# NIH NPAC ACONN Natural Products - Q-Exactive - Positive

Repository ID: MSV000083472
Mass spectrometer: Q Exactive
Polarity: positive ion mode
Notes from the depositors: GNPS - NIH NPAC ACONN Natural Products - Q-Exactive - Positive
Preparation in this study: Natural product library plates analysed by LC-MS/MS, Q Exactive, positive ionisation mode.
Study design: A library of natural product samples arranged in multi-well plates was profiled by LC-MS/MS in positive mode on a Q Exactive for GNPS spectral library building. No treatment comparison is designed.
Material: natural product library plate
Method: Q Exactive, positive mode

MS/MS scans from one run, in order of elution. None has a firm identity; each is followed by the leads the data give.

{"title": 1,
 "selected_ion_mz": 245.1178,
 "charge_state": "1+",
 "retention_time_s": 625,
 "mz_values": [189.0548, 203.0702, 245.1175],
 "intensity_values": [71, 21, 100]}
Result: Ion C15H17O3+, likely [M+H]+ of C15H16O3; structure open. Likely class: Coumarins and derivatives.
Possible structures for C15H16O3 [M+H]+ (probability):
Osthole, COc1ccc2ccc(=O)oc2c1CC=C(C)C: 44%
C=CC(C)(C)c1c(O)oc2cccc(C)c2c1=O (in silico): 4%
none of these: 52%
Fragment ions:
245.1175: C15H17O3+ (precursor)
203.0702: C12H11O3+
189.0548: C11H9O3+

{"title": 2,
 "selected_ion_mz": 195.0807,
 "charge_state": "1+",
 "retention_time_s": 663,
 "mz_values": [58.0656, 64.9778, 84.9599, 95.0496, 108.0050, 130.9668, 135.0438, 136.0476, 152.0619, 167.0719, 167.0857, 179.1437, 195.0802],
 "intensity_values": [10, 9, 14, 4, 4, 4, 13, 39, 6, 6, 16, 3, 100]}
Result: Best ion formula, uncertain: C14H11O+. This spectrum alone may not be enough to confirm it.

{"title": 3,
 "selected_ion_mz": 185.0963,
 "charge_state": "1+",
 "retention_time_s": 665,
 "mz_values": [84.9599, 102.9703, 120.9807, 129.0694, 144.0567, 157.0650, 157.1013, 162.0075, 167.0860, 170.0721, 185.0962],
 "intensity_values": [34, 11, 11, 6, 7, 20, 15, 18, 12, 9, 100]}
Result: The ion is C13H13O+.

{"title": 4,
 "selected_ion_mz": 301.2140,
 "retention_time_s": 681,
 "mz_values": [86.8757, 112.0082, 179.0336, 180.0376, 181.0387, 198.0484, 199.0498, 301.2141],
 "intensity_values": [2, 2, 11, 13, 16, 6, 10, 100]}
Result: The ion is C18H30NaO2+. Another ion of the same compound would help confirm this.

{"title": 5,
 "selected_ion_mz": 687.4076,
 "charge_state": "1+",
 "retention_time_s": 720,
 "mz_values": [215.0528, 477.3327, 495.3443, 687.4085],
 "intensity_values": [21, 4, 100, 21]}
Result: Best ion formula, uncertain: C37H60NaO10+.
Possible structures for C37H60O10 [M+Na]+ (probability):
CC(=O)OC1C(OC2CCC34CC35CCC3(C)C(C6(C)CCC(C(C)(C)O)O6)C(O)CC3(C)C5CC(O)C4C2(C)C)OCC(O)C1O: 13%
none of these: 87%
Fragment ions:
687.4085: C37H60NaO10+ (precursor)
495.3443: C30H48NaO4+
477.3327: C30H46NaO3+
215.0528: C7H12NaO6+

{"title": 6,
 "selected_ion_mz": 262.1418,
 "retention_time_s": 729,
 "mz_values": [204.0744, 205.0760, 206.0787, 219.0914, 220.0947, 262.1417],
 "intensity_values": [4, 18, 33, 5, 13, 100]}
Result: Best ion formula, uncertain: C13H21NNaO3+.
Fragment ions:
262.1417: C13H21NNaO3+ (precursor)
220.0947: C10H15NNaO3+
206.0787: C9H13NNaO3+

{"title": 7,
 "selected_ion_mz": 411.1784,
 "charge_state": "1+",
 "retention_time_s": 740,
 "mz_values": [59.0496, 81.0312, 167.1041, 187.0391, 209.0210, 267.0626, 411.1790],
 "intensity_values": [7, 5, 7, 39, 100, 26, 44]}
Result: Best ion formula, uncertain: C22H28NaO6+.
Fragment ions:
411.1790: C22H28NaO6+ (precursor)
267.0626: C14H12NaO4+
209.0210: C11H6NaO3+
187.0391: C11H7O3+
167.1041: C8H16NaO2+
81.0312: C3H6NaO+
59.0496: C3H7O+

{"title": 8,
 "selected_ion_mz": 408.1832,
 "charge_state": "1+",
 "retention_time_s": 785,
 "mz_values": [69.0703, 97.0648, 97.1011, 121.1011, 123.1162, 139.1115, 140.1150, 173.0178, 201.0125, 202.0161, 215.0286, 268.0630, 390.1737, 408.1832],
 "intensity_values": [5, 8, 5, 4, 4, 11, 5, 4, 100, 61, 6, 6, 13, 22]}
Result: By mass alone: 139.1115 C9H15O+, 97.1011 C7H13+, 97.0648 C6H9O+, 69.0703 C5H9+. Formula: undetermined. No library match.

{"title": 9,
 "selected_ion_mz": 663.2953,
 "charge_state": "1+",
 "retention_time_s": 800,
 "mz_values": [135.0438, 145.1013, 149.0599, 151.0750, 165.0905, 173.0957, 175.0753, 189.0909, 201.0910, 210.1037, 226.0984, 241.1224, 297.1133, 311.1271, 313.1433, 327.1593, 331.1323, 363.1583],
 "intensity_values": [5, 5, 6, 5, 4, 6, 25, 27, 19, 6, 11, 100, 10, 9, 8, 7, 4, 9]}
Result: Tentative formulas, best first: C41H43O8+ 0.54. If right, neutral C41H42O8, [M+H]+. Under C41H43O8+: fragment formulas: 363.1583 C23H23O4+, 331.1323 C22H19O3+, 327.1593 C20H23O4+, 313.1433 C19H21O4+, 311.1271 C19H19O4+, 297.1133 C18H17O4+, 241.1224 C16H17O2+, 201.0910 C13H13O2+, 189.0909 C12H13O2+, 175.0753 C11H11O2+, 173.0957 C12H13O+, 165.0905 C10H13O2+, 151.0750 C9H11O2+, 149.0599 C9H9O2+, 145.1013 C11H13+, 135.0438 C8H7O2+. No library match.

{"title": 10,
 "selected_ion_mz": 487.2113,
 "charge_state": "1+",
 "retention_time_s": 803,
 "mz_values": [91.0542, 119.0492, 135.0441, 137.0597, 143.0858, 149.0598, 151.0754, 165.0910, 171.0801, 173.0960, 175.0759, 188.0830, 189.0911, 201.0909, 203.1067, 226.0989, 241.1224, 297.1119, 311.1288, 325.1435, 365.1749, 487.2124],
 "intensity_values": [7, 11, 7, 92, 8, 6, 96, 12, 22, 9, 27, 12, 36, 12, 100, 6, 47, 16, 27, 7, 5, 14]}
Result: Best ion formula, uncertain: C30H31O6+.
Fragment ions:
487.2124: C30H31O6+ (precursor)
365.1749: C23H25O4+
325.1435: C20H21O4+
311.1288: C19H19O4+
297.1119: C18H17O4+
241.1224: C16H17O2+
203.1067: C13H15O2+
201.0909: C13H13O2+
189.0911: C12H13O2+
188.0830: C12H12O2+•
175.0759: C11H11O2+
173.0960: C12H13O+
171.0801: C12H11O+
165.0910: C10H13O2+
151.0754: C9H11O2+
149.0598: C9H9O2+
143.0858: C11H11+
137.0597: C8H9O2+
135.0441: C8H7O2+
119.0492: C8H7O+
91.0542: C7H7+

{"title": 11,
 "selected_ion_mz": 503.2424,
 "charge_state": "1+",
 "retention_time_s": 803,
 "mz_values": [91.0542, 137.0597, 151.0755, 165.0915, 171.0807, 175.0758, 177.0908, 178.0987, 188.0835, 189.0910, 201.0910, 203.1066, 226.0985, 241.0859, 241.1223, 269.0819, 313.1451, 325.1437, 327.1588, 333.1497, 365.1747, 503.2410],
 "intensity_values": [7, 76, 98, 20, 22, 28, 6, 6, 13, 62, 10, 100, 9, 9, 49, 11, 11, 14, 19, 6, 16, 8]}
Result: Best ion formula, uncertain: C31H35O6+.
Fragment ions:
503.2410: C31H35O6+ (precursor)
365.1747: C23H25O4+
333.1497: C22H21O3+
327.1588: C20H23O4+
325.1437: C20H21O4+
269.0819: C16H13O4+
241.1223: C16H17O2+
241.0859: C15H13O3+
203.1066: C13H15O2+
201.0910: C13H13O2+
189.0910: C12H13O2+
188.0835: C12H12O2+•
177.0908: C11H13O2+
175.0758: C11H11O2+
171.0807: C12H11O+
165.0915: C10H13O2+
151.0755: C9H11O2+
137.0597: C8H9O2+
91.0542: C7H7+

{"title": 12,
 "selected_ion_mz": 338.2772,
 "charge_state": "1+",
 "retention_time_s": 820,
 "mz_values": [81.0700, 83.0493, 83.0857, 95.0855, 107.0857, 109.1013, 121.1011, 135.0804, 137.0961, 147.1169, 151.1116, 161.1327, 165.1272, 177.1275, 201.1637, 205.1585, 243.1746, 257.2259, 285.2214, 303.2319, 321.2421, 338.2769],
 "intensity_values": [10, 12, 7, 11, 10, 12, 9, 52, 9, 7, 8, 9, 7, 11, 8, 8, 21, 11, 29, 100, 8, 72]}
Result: By mass alone: 137.0961 C9H13O+, 135.0804 C9H11O+, 121.1011 C9H13+, 109.1013 C8H13+, 107.0857 C8H11+, 95.0855 C7H11+, 83.0857 C6H11+, 83.0493 C5H7O+, 81.0700 C6H9+. Formula: undetermined. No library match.

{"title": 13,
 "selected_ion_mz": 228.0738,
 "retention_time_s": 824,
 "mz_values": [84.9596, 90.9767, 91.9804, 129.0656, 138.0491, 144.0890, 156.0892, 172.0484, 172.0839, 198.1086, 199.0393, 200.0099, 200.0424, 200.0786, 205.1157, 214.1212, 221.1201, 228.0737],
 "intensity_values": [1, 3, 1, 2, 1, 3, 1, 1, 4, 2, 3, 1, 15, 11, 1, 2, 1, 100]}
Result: Best ion formula, uncertain: C14H11O3+. The selected precursor is its M+1 isotope peak.

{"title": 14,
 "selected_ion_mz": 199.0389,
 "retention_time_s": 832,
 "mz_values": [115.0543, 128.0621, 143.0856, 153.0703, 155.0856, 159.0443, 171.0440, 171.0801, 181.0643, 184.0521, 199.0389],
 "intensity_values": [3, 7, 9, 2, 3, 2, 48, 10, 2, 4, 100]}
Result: Best ion formula, uncertain: C12H7O3+.
Possible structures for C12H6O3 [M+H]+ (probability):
Naphtho[1,2-b]furan-4,5-dione, O=C1C(=O)c2ccoc2-c2ccccc21: 7%
dibenzofuran-1,2-dione, O=C1C=Cc2oc3ccccc3c2C1=O: 6%
benzo[e][1]benzofuran-4,5-dione, O=C1C(=O)c2occc2-c2ccccc21: 5%
1,8-Naphthalic anhydride, O=C1OC(=O)c2cccc3cccc1c23: 4%
benzo[f][1]benzofuran-2,3-dione, O=C1Oc2cc3ccccc3cc2C1=O: 3%
none of these: 75%
Fragment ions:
199.0389: C12H7O3+ (precursor)
171.0440: C11H7O2+
115.0543: C9H7+

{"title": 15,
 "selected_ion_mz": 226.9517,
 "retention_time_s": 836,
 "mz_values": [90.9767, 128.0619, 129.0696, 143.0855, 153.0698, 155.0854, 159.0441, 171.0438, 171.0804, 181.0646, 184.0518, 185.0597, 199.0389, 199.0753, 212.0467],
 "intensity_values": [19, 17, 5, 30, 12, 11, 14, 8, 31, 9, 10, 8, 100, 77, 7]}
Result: Formula: undetermined. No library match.
